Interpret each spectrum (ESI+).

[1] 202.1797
# Strong
202.180 [C11H24NO2+ precursor],102.092 [C5H12NO+ loss of C6H12O]
# Weak
62.061 [C2H8NO+ loss of C9H16O],123.117,146.118 [C7H16NO2+ loss of C4H8],103.095,145.050
Identity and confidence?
Likely 4-Hydroxy-1-(2-hydroxyethyl)-2,2,6,6-tetramethylpiperidine, CC1(C)CC(O)CC(C)(C)N1CCO (C11H23NO2, [M+H]+). Retention time: 79 s.
Candidates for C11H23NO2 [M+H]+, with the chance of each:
- 78% 4-Hydroxy-1-(2-hydroxyethyl)-2,2,6,6-tetramethylpiperidine, CC1(C)CC(O)CC(C)(C)N1CCO
- 4% 1-(2-hydroxyethyl)-2,2,5,6-tetramethylpiperidin-4-ol, CC1C(O)CC(C)(C)N(CCO)C1C
- 4% 1-(2-hydroxyethyl)-2,2,5,5-tetramethylpiperidin-4-ol, CC1(C)CN(CCO)C(C)(C)CC1O
- 14% not listed

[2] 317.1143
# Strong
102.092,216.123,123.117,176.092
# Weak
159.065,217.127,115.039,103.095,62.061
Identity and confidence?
Fragments with one fitting formula: 115.039 C5H7O3+, 102.092 C5H12NO+. Retention time: 80 s.

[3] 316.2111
# Strong
102.092 [C5H12NO+],216.123 [C10H18NO4+ loss of C6H12O],316.212 [C16H30NO5+ precursor],123.117,176.092 [C7H14NO4+ loss of C9H16O]
# Weak
159.065 [C7H11O4+ loss of C9H19NO],217.127,115.039 [C5H7O3+],80.948,62.061 [C2H8NO+],103.095,128.107 [C7H14NO+ loss of C9H16O4]
Annotation?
Tentatively COC(=O)CCC(=O)OCCN1C(C)(C)CC(O)CC1(C)C (C16H29NO5, [M+H]+). Likely class: Fatty Acyls. Retention time: 80 s.
Candidates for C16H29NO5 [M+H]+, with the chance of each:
- 62% COC(=O)CCC(=O)OCCN1C(C)(C)CC(O)CC1(C)C
- 7% C=C(CC(=O)OC)OOCCN1C(C)(C)CC(O)CC1(C)C
- 5% COC(=O)CCC(=O)OCCN1C(C)(C)CCC(O)C1(C)C
- 26% not listed

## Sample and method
Species: Mus musculus
MS platform: Q Exactive Plus
Material: cells
Strain: Neuro-2a
Treatment: imidacloprid
Title: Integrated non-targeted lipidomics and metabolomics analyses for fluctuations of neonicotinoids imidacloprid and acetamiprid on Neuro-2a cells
